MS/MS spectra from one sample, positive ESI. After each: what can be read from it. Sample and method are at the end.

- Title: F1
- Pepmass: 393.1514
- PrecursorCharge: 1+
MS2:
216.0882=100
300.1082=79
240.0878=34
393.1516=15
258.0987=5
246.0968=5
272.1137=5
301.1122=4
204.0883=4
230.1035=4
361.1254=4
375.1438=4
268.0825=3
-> Tentatively COC(=O)NC(C(=O)OC)C(O)Cc1c(C)nc2n(C)c3nc[nH]c3c(=O)n12 (C16H20N6O6, [M+H]+). Class: Carboxylic acids and derivatives. Confidence 0.67. Elutes at 2.4 min.
Candidates for C16H20N6O6 [M+H]+, with the chance of each: 0.67 COC(=O)NC(C(=O)OC)C(O)Cc1c(C)nc2n(C)c3nc[nH]c3c(=O)n12; 0.03 COC(=O)NC(CC(O)c1c(C)nc2n(C)c3nc[nH]c3c(=O)n12)C(=O)OC (in silico); 0.30 something else

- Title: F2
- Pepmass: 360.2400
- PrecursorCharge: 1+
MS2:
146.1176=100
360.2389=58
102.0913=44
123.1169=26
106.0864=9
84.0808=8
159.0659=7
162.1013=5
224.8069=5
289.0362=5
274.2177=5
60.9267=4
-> By mass alone: 146.1176 C7H16NO2+, 123.1169 C9H15+, 102.0913 C5H12NO+. Elutes at 2.4 min.

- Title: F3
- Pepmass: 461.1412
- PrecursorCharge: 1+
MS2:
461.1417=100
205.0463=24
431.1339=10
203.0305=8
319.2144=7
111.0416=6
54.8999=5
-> Main product ions: 205.0463 C9H10NaO4+, 111.0416 C4H8NaO2+. C21H26NaO10+; most likely C21H26O10 as [M+Na]+. No structure assigned. Confidence 0.74. Elutes at 2.5 min.

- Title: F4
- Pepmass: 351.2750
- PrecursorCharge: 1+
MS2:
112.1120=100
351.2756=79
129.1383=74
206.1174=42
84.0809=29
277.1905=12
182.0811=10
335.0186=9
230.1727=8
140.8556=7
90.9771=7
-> Fragment formulas: 206.1174 C12H16NO2+, 129.1383 C7H17N2+, 112.1120 C7H14N+, 84.0809 C5H10N+. C19H35N4O2+; most likely C19H34N4O2 as [M+H]+. No structure assigned. Class: Phenols. Confidence 0.79. Elutes at 2.5 min.
Candidates for C19H34N4O2 [M+H]+, with the chance of each: 0.45 NCCCNCCCCNCCCNC(=O)CCc1ccc(O)cc1; 0.06 NCCCNCCCCNCCCNC(=O)CCc1ccccc1O; 0.05 NCCCNCCCCNCCCNC(=O)CCc1cccc(O)c1; 0.44 something else

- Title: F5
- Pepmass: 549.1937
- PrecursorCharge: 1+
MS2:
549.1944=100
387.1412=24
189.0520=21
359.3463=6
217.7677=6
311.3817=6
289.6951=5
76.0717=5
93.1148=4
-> Neutral losses: C6H10O5 to 387.1412. Tentative composition C25H34NaO12+. Confidence 0.87. Elutes at 2.5 min.

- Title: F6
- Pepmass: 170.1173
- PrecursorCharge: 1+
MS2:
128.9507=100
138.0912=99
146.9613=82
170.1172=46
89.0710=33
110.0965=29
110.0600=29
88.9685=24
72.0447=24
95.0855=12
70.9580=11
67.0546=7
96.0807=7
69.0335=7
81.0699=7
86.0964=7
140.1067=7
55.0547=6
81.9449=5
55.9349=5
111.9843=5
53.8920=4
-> Neutral losses: CH4O to 138.0912, C2H4O2 to 110.0965, C2H5NO2 to 95.0855. C9H16NO2+; most likely C9H15NO2 as [M+H]+. No structure assigned. Elutes at 2.6 min.

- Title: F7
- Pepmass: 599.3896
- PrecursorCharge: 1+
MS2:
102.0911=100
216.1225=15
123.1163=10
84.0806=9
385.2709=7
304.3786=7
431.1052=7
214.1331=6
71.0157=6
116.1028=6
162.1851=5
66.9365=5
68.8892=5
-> By mass alone: 123.1163 C9H15+, 102.0911 C5H12NO+, 84.0806 C5H10N+. Formula candidates: C31H55N2O9+, score 0.18. Elutes at 2.6 min.

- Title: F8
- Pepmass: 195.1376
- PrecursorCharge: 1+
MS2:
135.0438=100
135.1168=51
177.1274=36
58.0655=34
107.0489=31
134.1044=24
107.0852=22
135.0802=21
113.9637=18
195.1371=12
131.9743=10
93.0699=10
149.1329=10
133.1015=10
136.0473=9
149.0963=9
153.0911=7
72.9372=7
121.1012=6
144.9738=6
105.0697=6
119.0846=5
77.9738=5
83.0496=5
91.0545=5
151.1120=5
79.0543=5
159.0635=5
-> Neutral losses: H2O to 177.1274, CH2O2 to 149.1329, C2H4O2 to 135.1168. C12H19O2+; most likely C12H18O2 as [M+H]+. No structure assigned. Elutes at 2.7 min.

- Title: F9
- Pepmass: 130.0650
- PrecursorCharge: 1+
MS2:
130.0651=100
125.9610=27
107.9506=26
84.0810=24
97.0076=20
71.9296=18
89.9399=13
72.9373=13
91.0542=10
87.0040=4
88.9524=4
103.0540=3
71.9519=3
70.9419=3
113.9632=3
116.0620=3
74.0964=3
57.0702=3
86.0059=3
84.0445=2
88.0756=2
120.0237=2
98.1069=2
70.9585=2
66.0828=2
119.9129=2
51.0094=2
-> Neutral losses: HCN to 103.0540. The ion is C9H8N+. This ion alone may not settle the call. Much of the strong signal is not assigned to this ion. Elutes at 2.7 min.

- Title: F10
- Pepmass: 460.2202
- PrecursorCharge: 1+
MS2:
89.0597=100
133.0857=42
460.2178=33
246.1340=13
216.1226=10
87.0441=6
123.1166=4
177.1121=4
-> [M+Na]+ of C25H31N3O4; a weak lead is Lunarine, O=C1CCC23C=CC(=O)NCCCCNCCCNC(=O)C=Cc4ccc(c2c4)OC3C1 or something close to it. This ion alone may not settle the call. Confidence 0.64. Elutes at 2.7 min.

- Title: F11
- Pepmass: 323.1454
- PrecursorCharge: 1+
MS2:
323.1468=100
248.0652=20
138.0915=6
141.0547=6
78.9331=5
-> Tentative composition C15H24NaO6+. A better scan would help confirm this. Confidence 0.78. Elutes at 2.8 min.

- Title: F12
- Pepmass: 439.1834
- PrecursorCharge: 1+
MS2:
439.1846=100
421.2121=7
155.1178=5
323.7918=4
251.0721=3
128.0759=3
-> The ion is C22H28N2NaO6+. This ion alone may not settle the call. Elutes at 2.8 min.

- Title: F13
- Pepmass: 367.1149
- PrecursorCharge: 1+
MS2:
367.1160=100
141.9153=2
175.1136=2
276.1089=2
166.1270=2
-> Tentative composition C19H20NaO6+. This ion alone may not settle the call. Elutes at 2.8 min.

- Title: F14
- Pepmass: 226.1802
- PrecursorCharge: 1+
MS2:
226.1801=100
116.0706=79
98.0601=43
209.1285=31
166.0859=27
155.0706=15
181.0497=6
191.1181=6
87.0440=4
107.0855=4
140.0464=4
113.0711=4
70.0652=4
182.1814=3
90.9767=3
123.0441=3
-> Tentative composition C13H24NO2+. This ion alone may not settle the call. Confidence 0.79. Elutes at 2.9 min.

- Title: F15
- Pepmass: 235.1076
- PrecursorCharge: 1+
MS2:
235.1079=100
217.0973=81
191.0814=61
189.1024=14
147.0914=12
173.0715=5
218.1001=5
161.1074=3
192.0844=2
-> Neutral losses: H2O to 217.0973, CH2O2 to 189.1024. Fragment formulas: 217.0973 C12H13N2O2+, 191.0814 C10H11N2O2+, 189.1024 C11H13N2O+, 173.0715 C10H9N2O+, 147.0914 C9H11N2+. Tentatively 4-(2-hydroxyethyl)-6,7-dimethyl-1H-quinoxaline-2,3-dione, Cc1cc2[nH]c(=O)c(=O)n(CCO)c2cc1C (C12H14N2O3, [M+H]+). Confidence 0.56. Elutes at 2.9 min.
Candidates for C12H14N2O3 [M+H]+, with the chance of each: 0.56 4-(2-hydroxyethyl)-6,7-dimethyl-1H-quinoxaline-2,3-dione, Cc1cc2[nH]c(=O)c(=O)n(CCO)c2cc1C; 0.44 something else

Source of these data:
Organism: Homo sapiens
Acquired on: Q Exactive
Study design: Human stool metabolomics from healthy adults sampled at baseline and during sleep restriction or sleep loss. Samples were collected at two visits, with repeated injections of each sample. Blanks, wash runs and a standard mix serve as controls.
Method: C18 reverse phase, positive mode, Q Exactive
Material: stool
Time: visit 1
Treatment: sleep restriction/sleep loss
Extract: ethanol-water (9:1)
Project: ONR Primary - Stool
